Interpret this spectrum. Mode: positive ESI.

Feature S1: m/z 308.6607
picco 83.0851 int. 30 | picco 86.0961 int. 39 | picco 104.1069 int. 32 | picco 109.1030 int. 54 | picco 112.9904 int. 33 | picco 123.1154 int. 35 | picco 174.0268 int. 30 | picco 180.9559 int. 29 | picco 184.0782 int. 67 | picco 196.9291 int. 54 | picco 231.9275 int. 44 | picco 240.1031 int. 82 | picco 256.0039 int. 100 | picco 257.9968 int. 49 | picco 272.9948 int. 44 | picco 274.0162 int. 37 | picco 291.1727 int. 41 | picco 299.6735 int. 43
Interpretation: Low-mass fragments fit 104.1069 C5H14NO+, 86.0961 C5H12N+, 83.0851 C6H11+. Often a marker: 104.1069 (choline), 86.0961 (leucine or isoleucine immonium); isomers are possible. No confident formula. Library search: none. Retention time: 8.6 min.

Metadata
Species: Homo sapiens
Acquired on: maXis 4G
Preparation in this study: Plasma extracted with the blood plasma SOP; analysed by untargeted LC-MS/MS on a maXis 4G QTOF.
Clinical group: healthy
Material: blood plasma
Dataset: Nobel twin study blood plasma
Accession: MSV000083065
